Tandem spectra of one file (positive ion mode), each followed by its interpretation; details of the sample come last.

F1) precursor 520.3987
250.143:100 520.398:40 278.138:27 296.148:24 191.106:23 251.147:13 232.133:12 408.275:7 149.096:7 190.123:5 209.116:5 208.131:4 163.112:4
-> Ion formula probably C28H58NO5S+. A better scan would help confirm this. RT = 616 s

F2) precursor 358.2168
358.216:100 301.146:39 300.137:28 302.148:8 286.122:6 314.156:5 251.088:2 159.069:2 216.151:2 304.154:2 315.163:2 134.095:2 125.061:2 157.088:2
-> Ion formula probably C25H28NO+. RT = 598 s

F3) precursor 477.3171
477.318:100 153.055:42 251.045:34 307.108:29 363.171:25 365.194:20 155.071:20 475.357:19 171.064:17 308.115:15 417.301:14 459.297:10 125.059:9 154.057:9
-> Ion formula probably C26H46NaO6+. A better scan would help confirm this. RT = 587 s

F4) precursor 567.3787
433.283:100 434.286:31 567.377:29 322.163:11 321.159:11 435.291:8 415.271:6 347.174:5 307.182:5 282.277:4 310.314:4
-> Ion C34H51N2O5+, likely [M+H]+ of C34H50N2O5; structure open. RT = 602 s

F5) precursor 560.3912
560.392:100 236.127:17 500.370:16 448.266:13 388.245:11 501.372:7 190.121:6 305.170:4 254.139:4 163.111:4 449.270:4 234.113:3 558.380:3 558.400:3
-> Precursor loses C2H4O2 to 500.370. Peaks explained: 448.266 C23H39NNaO6+, 388.245 C21H35NNaO4+, 236.127 C13H18NO3+. Ion C31H55NNaO6+, likely [M+Na]+ of C31H55NO6; structure open. RT = 588 s

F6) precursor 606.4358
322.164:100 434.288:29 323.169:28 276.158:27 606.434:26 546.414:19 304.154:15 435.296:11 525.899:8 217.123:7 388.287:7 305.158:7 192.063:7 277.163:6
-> Precursor loses C2H4O2 to 546.414. Tentative formulas, best first: C32H64NO7S+ 0.20. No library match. RT = 610 s

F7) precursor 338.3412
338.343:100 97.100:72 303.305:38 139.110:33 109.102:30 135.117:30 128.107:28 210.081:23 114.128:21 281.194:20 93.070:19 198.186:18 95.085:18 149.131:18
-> Precursor loses H2O + NH3 to 303.305. Main product ions: 303.305 C22H39+, 97.100 C7H13+. A weak lead: FA 22:1 amide, C22H43NO, [M+H]+. RT = 595 s

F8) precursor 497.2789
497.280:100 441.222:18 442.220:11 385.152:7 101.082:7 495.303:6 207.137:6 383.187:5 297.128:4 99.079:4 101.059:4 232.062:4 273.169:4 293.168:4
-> Ion formula probably C24H41N4O5S+. A better scan would help confirm this. RT = 598 s.
Candidates for C24H40N4O5S [M+H]+, with the chance of each: Cc1c(C)c(S(=O)(=O)NC(N)=NCCCC(N)C(=O)OC(C)(C)C)c(C)c2c1OC(C)(C)CC2 (35%) | Cc1c(C)c(S(=O)(=O)NC(N)=NCCCCNC(=O)OC(C)(C)C)c(C)c2c1OC(C)(C)CC2 (4%) | not listed (61%)

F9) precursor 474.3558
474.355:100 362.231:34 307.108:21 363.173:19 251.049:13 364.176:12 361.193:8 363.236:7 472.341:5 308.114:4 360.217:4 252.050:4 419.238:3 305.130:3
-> Ion formula probably C29H48NO4+. A better scan would help confirm this. RT = 592 s

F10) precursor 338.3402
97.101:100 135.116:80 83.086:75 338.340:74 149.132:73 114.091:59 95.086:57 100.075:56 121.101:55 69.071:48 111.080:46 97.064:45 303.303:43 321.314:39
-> Precursor loses NH3 to 321.314, H2O + NH3 to 303.303. Ion C22H44NO+, likely [M+H]+ of C22H43NO; structure open. Class: Fatty Acyls. RT = 601 s

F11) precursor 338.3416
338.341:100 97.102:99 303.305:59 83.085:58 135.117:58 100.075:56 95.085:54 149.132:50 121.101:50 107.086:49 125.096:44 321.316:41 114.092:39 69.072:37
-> Precursor loses NH3 to 321.316, H2O + NH3 to 303.305. A weak lead: FA 22:1 amide, C22H43NO, [M+H]+. RT = 596 s

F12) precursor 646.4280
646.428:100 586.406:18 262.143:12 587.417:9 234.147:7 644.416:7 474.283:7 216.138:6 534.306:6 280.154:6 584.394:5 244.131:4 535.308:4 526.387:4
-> Precursor loses C2H4O2 to 586.406. Ion formula probably C35H61NNaO8+. A better scan would help confirm this. RT = 586 s

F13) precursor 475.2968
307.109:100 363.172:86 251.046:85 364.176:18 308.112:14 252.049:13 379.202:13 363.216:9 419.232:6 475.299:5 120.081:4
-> Fragments: 363.172 C20H28O4P+, 307.109 C16H20O4P+. Ion C28H44O4P+, likely [M+H]+ of C28H43O4P; structure open. Class: Organic phosphoric acids and derivatives. RT = 606 s.
Candidates for C28H43O4P [M+H]+, with the chance of each: bis(2,4-ditert-butylphenyl) hydrogen phosphate, CC(C)(C)c1ccc(OP(=O)(O)Oc2ccc(C(C)(C)C)cc2C(C)(C)C)c(C(C)(C)C)c1 (30%) | bis(2,6-ditert-butylphenyl) hydrogen phosphate, CC(C)(C)c1cccc(C(C)(C)C)c1OP(=O)(O)Oc1c(C(C)(C)C)cccc1C(C)(C)C (7%) | CC(C)(C)CC(C)(C)c1ccc(OP(=O)(O)Oc2ccc(C(C)(C)CC(C)(C)C)cc2)cc1 (4%) | bis(3,5-ditert-butylphenyl) hydrogen phosphate, CC(C)(C)c1cc(OP(=O)(O)Oc2cc(C(C)(C)C)cc(C(C)(C)C)c2)cc(C(C)(C)C)c1 (3%) | not listed (56%)

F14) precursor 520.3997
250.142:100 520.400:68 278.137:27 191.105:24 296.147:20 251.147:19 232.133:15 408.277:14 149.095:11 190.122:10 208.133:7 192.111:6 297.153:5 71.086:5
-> Ion formula probably C28H58NO5S+. A better scan would help confirm this. RT = 613 s

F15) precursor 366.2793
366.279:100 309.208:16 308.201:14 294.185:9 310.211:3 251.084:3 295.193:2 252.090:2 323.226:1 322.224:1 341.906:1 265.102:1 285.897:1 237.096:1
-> Ion formula probably C25H36NO+. RT = 616 s

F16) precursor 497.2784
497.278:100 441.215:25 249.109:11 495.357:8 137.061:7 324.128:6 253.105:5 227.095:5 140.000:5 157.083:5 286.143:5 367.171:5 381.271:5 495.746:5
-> Precursor loses C4H8 to 441.215. Tentatively Cc1c(C)c(S(=O)(=O)NC(N)=NCCCC(N)C(=O)OC(C)(C)C)c(C)c2c1OC(C)(C)CC2 (C24H40N4O5S, [M+H]+). A better scan would help confirm this. RT = 613 s.
Candidates for C24H40N4O5S [M+H]+, with the chance of each: Cc1c(C)c(S(=O)(=O)NC(N)=NCCCC(N)C(=O)OC(C)(C)C)c(C)c2c1OC(C)(C)CC2 (56%) | not listed (44%)

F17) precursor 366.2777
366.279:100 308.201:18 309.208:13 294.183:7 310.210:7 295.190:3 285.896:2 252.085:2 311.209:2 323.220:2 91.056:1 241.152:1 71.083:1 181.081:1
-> Ion formula probably C25H36NO+. A better scan would help confirm this. RT = 617 s

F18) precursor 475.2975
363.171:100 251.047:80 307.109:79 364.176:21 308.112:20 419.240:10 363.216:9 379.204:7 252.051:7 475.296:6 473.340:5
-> Ion C28H44O4P+, likely [M+H]+ of C28H43O4P; structure open. Class: Organic phosphoric acids and derivatives. RT = 604 s.
Candidates for C28H43O4P [M+H]+, with the chance of each: bis(2,4-ditert-butylphenyl) hydrogen phosphate, CC(C)(C)c1ccc(OP(=O)(O)Oc2ccc(C(C)(C)C)cc2C(C)(C)C)c(C(C)(C)C)c1 (30%) | bis(2,6-ditert-butylphenyl) hydrogen phosphate, CC(C)(C)c1cccc(C(C)(C)C)c1OP(=O)(O)Oc1c(C(C)(C)C)cccc1C(C)(C)C (7%) | CC(C)(C)CC(C)(C)c1ccc(OP(=O)(O)Oc2ccc(C(C)(C)CC(C)(C)C)cc2)cc1 (4%) | bis(3,5-ditert-butylphenyl) hydrogen phosphate, CC(C)(C)c1cc(OP(=O)(O)Oc2cc(C(C)(C)C)cc(C(C)(C)C)c2)cc(C(C)(C)C)c1 (3%) | not listed (56%)

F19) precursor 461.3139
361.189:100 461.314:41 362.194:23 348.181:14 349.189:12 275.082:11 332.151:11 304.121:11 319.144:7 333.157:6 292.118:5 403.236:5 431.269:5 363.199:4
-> Fragment formulas: 361.189 C23H25N2O2+, 349.189 C22H25N2O2+. Ion C30H41N2O2+, likely [M+H]+ of C30H40N2O2; structure open. RT = 607 s

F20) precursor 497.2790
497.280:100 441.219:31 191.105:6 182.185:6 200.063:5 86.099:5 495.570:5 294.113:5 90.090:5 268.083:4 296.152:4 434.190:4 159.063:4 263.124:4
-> Precursor loses C4H8 to 441.219. Ion formula probably C24H41N4O5S+. A better scan would help confirm this. RT = 597 s.
Candidates for C24H40N4O5S [M+H]+, with the chance of each: Cc1c(C)c(S(=O)(=O)NC(N)=NCCCC(N)C(=O)OC(C)(C)C)c(C)c2c1OC(C)(C)CC2 (35%) | Cc1c(C)c(S(=O)(=O)NC(N)=NCCCCNC(=O)OC(C)(C)C)c(C)c2c1OC(C)(C)CC2 (4%) | not listed (61%)

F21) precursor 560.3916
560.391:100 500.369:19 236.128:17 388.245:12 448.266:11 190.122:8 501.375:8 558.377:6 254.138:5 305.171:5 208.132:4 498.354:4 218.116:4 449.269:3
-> Precursor loses C2H4O2 to 500.369. Peaks explained: 388.245 C21H35NNaO4+, 236.128 C13H18NO3+. Ion C31H55NNaO6+, likely [M+Na]+ of C31H55NO6; structure open. RT = 586 s

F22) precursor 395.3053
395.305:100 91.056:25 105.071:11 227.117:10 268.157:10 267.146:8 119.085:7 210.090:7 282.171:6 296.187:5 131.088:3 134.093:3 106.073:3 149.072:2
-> Formula: undetermined. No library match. RT = 614 s

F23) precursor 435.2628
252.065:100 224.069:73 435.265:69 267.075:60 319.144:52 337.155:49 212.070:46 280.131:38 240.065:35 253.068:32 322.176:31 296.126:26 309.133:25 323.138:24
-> Tentative formulas, best first: C27H35N2O3+ 0.68. If right, neutral C27H34N2O3, [M+H]+. Under C27H35N2O3+: fragment formulas: 267.075 C15H11N2O3+, 252.065 C15H10NO3+, 224.069 C14H10NO2+. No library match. RT = 619 s

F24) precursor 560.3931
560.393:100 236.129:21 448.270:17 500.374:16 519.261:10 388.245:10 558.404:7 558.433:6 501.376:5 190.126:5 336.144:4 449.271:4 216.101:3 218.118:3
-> Precursor loses C2H4O2 to 500.374. Ion C31H55NNaO6+, likely [M+Na]+ of C31H55NO6; structure open. RT = 590 s

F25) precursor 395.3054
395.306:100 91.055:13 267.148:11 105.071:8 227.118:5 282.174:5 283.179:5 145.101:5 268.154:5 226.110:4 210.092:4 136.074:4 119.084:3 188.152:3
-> Low-mass fragments fit 145.101 C11H13+, 91.055 C7H7+. Possible markers: 91.055 (benzyl or tropylium). Formula: undetermined. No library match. RT = 613 s

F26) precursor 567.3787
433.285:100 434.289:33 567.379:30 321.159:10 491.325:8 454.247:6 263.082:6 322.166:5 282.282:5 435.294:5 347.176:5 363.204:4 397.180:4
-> Assigned ions: 491.325 C31H43N2O3+, 363.204 C23H27N2O2+, 321.159 C20H21N2O2+, 263.082 C16H11N2O2+. Ion C34H51N2O5+, likely [M+H]+ of C34H50N2O5; structure open. RT = 607 s

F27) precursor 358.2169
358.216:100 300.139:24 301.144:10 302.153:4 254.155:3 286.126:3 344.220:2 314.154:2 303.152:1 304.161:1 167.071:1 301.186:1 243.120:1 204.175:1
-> Precursor loses C4H8 to 302.153. Ion formula probably C25H28NO+. RT = 603 s

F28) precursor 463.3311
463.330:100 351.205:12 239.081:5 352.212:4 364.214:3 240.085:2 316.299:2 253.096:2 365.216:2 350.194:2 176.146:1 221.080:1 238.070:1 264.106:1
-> Fragment formulas: 351.205 C22H27N2O2+, 316.299 C22H38N+, 253.096 C15H13N2O2+, 239.081 C14H11N2O2+. Ion C30H43N2O2+, likely [M+H]+ of C30H42N2O2; structure open. RT = 601 s.
Candidates for C30H42N2O2 [M+H]+, with the chance of each: 1,4-bis(2-ethylhexylamino)anthracene-9,10-dione, CCCCC(CC)CNc1ccc(NCC(CC)CCCC)c2c1C(=O)c1ccccc1C2=O (39%) | 1-(2-ethylhexylamino)-4-(octylamino)anthracene-9,10-dione, CCCCCCCCNc1ccc(NCC(CC)CCCC)c2c1C(=O)c1ccccc1C2=O (4%) | 1,4-bis(octylamino)anthracene-9,10-dione, CCCCCCCCNc1ccc(NCCCCCCCC)c2c1C(=O)c1ccccc1C2=O (3%) | 1,8-bis(2-ethylhexylamino)anthracene-9,10-dione, CCCCC(CC)CNc1cccc2c1C(=O)c1c(NCC(CC)CCCC)cccc1C2=O (3%) | not listed (51%)

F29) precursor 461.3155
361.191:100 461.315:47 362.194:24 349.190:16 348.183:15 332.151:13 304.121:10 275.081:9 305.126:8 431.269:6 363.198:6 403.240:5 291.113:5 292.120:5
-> Fragment formulas: 431.269 C28H35N2O2+, 361.191 C23H25N2O2+, 349.190 C22H25N2O2+, 305.126 C19H17N2O2+. Ion C30H41N2O2+, likely [M+H]+ of C30H40N2O2; structure open. RT = 607 s

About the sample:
Mass spectrometer: impact
Sample: setting: static 24-well plate, 37 C; run type: medium control; medium: SCFM2 artificial sputum medium; time: 72 h
Dataset: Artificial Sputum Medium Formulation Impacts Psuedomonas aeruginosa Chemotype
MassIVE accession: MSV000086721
